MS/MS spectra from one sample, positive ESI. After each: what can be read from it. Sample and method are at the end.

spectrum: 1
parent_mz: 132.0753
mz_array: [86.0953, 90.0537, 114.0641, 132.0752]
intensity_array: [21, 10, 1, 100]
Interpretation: Ion formula C4H10N3O2+; adduct and structure open. It comes off at 19 s.

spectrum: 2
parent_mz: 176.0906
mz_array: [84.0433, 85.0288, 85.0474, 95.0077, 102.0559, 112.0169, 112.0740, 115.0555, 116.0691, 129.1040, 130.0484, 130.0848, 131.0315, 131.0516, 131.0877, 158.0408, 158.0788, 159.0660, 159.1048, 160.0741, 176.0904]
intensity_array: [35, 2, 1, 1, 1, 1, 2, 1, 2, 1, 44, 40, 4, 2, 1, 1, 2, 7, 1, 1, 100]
assignment: ["C4H6NO+ (loss of C3H8O3)", "C4H5O2+ (loss of C3H9NO2)", null, null, null, null, "C6H10NO+ (loss of CH2O2 + H2O)", null, null, null, "C5H8NO3+ (loss of C2H6O)", "C6H12NO2+ (loss of CH2O2)", null, null, null, null, null, null, null, null, "C7H14NO4+ (precursor)"]
Interpretation: [M+H]+ of C7H13NO4, probably Poly(gamma-ethyl L-glutamate), CCOC(=O)CCC(N)C(=O)O. (p = 0.76). It comes off at 19 s.
Chance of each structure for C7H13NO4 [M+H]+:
- 0.76 Poly(gamma-ethyl L-glutamate), CCOC(=O)CCC(N)C(=O)O
- 0.24 other

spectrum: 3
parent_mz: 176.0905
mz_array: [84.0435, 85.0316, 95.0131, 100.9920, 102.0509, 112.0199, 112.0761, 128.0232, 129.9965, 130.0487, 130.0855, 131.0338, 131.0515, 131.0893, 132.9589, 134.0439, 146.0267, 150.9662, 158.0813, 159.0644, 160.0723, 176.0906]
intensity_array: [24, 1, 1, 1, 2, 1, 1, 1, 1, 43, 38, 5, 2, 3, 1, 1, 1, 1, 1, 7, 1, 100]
assignment: ["C4H6NO+ (loss of C3H8O3)", null, null, null, null, null, null, null, null, "C5H8NO3+ (loss of C2H6O)", "C6H12NO2+ (loss of CH2O2)", "C5H7O4+ (loss of C2H7N)", null, null, null, null, null, null, null, "C7H11O4+ (loss of NH3)", null, "C7H14NO4+ (precursor)"]
Interpretation: [M+H]+ of C7H13NO4, probably Poly(gamma-ethyl L-glutamate), CCOC(=O)CCC(N)C(=O)O. (p = 0.75). It comes off at 21 s.
Chance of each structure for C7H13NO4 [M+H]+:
- 0.75 Poly(gamma-ethyl L-glutamate), CCOC(=O)CCC(N)C(=O)O
- 0.25 other

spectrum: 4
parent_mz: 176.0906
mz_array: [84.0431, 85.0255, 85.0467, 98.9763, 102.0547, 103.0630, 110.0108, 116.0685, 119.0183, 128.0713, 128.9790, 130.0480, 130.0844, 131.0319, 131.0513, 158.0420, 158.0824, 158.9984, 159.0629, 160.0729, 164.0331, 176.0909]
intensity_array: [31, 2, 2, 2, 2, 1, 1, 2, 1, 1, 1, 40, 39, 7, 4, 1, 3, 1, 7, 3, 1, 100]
assignment: ["C4H6NO+ (loss of C3H8O3)", null, null, null, null, null, null, "C5H10NO2+ (loss of C2H4O2)", null, null, null, "C5H8NO3+ (loss of C2H6O)", "C6H12NO2+ (loss of CH2O2)", "C5H7O4+ (loss of C2H7N)", null, null, null, null, "C7H11O4+ (loss of NH3)", null, null, "C7H14NO4+ (precursor)"]
Interpretation: [M+H]+ of C7H13NO4, probably Poly(gamma-ethyl L-glutamate), CCOC(=O)CCC(N)C(=O)O. (p = 0.75). It comes off at 22 s.
Chance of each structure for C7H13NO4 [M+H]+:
- 0.75 Poly(gamma-ethyl L-glutamate), CCOC(=O)CCC(N)C(=O)O
- 0.25 other

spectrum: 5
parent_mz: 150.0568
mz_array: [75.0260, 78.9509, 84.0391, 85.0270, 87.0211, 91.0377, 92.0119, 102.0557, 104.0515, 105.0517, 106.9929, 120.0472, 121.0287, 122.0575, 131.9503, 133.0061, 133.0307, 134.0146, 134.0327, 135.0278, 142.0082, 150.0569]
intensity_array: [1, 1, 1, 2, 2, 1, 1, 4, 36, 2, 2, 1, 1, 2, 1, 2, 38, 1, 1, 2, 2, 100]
assignment: [null, null, null, "C4H5O2+ (loss of CH7NS)", null, null, null, null, "C4H10NS+ (loss of CH2O2)", null, null, null, null, null, null, null, "C5H9O2S+ (loss of NH3)", null, null, null, null, "C5H12NO2S+ (precursor)"]
Interpretation: [M+H]+ of C5H11NO2S, probably Methionine, CSCCC(N)C(=O)O. A better scan would help confirm this. (p = 0.72). It comes off at 22 s.
Chance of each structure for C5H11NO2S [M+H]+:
- 0.72 Methionine, CSCCC(N)C(=O)O
- 0.28 other

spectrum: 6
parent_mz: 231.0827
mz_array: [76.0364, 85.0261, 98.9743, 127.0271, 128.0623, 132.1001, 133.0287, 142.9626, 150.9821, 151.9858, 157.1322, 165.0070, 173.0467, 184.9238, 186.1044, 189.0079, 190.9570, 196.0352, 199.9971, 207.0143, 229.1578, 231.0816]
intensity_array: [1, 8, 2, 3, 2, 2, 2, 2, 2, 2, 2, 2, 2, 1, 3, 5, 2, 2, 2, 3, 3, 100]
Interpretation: Losses from the precursor: C6H10O4 to 85.0261. It comes off at 24 s.

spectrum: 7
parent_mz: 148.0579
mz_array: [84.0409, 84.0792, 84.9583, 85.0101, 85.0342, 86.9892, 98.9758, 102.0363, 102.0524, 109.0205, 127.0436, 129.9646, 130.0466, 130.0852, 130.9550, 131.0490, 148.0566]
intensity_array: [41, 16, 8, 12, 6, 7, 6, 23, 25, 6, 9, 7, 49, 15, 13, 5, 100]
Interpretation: Losses from the precursor: H2O to 130.0466, CH2O2 to 102.0524, CH2O2 + H2O to 84.0409. It comes off at 28 s.

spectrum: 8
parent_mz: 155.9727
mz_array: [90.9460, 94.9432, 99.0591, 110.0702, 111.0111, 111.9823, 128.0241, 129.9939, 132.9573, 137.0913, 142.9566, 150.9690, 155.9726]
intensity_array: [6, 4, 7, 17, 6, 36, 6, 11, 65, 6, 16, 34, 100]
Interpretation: Reads as inorganic or metal-containing ion. (p = 0.80). It comes off at 29 s.

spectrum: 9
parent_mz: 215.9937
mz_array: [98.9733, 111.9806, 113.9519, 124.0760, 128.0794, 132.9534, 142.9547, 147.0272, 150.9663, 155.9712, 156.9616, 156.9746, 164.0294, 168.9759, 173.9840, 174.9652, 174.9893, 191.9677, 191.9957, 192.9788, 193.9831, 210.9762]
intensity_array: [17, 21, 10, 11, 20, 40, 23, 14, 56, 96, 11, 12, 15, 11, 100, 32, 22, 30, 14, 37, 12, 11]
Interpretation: Reads as inorganic or metal-containing ion. (p = 0.80). It comes off at 29 s.

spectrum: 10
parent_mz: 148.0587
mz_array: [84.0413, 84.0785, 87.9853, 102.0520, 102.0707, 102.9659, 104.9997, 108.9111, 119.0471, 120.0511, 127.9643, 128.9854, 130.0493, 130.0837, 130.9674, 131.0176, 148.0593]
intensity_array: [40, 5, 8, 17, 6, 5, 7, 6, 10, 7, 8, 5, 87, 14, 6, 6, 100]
assignment: [null, null, null, null, null, null, null, null, null, null, null, null, "C5H8NO3+ (loss of H2O)", null, null, null, "C5H10NO4+ (precursor)"]
Interpretation: Ion formula probably C5H10NO4+. A better scan would help confirm this. (p = 0.69). It comes off at 30 s.
Chance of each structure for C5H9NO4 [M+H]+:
- 0.42 glutamic acid, NC(CCC(=O)O)C(=O)O
- 0.58 other

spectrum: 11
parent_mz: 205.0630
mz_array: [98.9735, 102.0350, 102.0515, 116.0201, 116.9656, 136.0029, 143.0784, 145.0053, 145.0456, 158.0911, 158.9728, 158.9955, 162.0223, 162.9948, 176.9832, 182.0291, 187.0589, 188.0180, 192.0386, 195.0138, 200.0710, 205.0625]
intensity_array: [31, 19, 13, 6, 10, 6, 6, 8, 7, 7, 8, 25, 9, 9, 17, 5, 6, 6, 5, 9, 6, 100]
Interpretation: Ion formula C7H13N2O3S+; adduct and structure open. A better scan would help confirm this. It comes off at 31 s.

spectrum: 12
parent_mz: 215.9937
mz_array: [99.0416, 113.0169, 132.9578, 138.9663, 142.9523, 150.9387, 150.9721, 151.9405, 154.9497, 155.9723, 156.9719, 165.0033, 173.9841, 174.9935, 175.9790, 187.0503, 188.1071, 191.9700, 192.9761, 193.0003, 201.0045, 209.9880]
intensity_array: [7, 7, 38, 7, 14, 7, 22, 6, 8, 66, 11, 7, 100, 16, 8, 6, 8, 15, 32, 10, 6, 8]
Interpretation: Reads as inorganic or metal-containing ion. (p = 0.80). It comes off at 31 s.

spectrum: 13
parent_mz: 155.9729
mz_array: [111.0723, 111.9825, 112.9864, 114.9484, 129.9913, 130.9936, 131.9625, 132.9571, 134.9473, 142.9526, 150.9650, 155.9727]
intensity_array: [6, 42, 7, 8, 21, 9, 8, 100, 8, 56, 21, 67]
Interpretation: Reads as inorganic or metal-containing ion. (p = 0.80). It comes off at 31 s.

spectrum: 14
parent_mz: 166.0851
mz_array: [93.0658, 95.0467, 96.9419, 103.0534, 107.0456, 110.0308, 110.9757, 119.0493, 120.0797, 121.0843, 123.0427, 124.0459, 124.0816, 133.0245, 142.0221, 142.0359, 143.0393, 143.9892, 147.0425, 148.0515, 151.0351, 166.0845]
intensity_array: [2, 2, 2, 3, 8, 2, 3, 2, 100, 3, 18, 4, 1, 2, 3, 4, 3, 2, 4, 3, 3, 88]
assignment: [null, null, null, null, null, null, null, null, "C8H10N+ (loss of CH2O2)", null, "C7H7O2+ (loss of C2H5N)", null, null, null, null, null, null, null, null, null, null, "C9H12NO2+ (precursor)"]
Interpretation: [M+H]+ of C9H11NO2; best candidate, uncertain: Phenylalanine, NC(Cc1ccccc1)C(=O)O. A better scan would help confirm this. (p = 0.57). It comes off at 32 s.
Chance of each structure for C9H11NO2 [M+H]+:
- 0.57 Phenylalanine, NC(Cc1ccccc1)C(=O)O
- 0.43 other

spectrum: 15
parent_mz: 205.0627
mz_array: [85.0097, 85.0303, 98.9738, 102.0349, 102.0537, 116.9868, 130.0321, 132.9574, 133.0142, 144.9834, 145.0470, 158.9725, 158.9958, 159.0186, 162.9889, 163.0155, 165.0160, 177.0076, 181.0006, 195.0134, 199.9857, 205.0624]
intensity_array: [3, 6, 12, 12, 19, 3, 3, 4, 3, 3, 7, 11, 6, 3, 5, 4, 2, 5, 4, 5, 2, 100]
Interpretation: Ion formula C7H13N2O3S+; adduct and structure open. A better scan would help confirm this. It comes off at 32 s.

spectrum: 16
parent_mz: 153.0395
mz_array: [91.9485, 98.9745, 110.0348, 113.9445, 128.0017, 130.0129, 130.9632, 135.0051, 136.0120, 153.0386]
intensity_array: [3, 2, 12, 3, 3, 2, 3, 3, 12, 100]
assignment: [null, null, "C4H4N3O+ (loss of HNCO)", null, null, null, null, null, null, "C5H5N4O2+ (precursor)"]
Interpretation: [M+H]+ of C5H4N4O2; best candidate, uncertain: Oxypurinol, O=c1nc2[nH][nH]cc-2c(=O)[nH]1. (p = 0.56). It comes off at 32 s.
Chance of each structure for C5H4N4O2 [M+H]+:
- 0.56 Oxypurinol, O=c1nc2[nH][nH]cc-2c(=O)[nH]1
- 0.44 other

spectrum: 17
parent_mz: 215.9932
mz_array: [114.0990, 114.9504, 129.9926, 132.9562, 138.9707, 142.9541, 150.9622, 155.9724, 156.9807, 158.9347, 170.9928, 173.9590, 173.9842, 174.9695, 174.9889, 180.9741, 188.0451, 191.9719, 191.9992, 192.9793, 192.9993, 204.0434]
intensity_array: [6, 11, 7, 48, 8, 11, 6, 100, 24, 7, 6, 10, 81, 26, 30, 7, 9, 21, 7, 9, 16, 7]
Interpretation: Reads as inorganic or metal-containing ion. A better scan would help confirm this. (p = 0.78). It comes off at 32 s.

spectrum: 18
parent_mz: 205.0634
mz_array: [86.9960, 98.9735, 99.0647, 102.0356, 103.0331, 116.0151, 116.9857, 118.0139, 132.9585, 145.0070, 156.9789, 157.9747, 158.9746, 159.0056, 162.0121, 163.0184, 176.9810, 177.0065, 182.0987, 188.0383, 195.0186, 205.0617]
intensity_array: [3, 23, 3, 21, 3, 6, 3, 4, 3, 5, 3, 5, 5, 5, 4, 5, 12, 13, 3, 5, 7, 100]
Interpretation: Ion formula C7H13N2O3S+; adduct and structure open. A better scan would help confirm this. It comes off at 33 s.

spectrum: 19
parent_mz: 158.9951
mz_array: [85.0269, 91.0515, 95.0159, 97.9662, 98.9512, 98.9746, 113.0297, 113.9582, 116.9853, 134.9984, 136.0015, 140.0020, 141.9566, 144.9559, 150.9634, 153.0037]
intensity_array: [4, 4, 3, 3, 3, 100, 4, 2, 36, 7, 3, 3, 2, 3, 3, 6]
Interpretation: Reads as inorganic or metal-containing ion. (p = 0.80). It comes off at 34 s.

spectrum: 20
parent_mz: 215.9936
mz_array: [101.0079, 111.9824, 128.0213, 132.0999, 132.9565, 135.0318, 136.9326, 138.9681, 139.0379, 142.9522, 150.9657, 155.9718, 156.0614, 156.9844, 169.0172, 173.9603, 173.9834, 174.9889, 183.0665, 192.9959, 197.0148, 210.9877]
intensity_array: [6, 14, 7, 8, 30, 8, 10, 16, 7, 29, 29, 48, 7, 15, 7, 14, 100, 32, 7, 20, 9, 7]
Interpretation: Reads as inorganic or metal-containing ion. A better scan would help confirm this. (p = 0.78). It comes off at 35 s.

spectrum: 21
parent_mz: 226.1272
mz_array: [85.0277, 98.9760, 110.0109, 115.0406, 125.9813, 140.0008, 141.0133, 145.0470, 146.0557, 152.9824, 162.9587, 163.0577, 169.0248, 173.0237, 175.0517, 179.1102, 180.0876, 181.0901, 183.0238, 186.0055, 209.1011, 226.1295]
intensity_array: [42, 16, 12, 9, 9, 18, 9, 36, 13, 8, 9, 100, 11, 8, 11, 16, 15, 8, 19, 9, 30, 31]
assignment: ["C4H5O2+", null, null, null, null, null, null, null, null, null, null, "C6H11O5+ (loss of C2H9NO)", null, null, null, null, null, null, null, null, "C8H17O6+ (loss of NH3)", null]
Interpretation: Likely Eleutheroside C, CCOC1OC(CO)C(O)C(O)C1O or a close isomer (C8H16O6, [M+NH4]+). (p = 0.70). It comes off at 36 s.
Chance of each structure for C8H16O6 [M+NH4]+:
- 0.70 Eleutheroside C, CCOC1OC(CO)C(O)C(O)C1O
- 0.30 other

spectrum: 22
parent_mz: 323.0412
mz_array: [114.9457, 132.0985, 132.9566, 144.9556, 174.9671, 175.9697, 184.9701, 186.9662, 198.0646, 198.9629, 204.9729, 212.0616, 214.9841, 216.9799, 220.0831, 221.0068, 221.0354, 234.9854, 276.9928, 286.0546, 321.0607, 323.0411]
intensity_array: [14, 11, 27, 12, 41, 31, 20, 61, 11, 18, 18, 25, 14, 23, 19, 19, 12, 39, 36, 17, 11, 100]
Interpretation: Unassigned. It comes off at 37 s.

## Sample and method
Organism or sample type: Mus musculus
Instrument: Bruker impact HD (Q-TOF)
Preparation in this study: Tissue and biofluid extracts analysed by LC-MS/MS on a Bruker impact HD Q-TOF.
Time: embryonic day 17.5
Project: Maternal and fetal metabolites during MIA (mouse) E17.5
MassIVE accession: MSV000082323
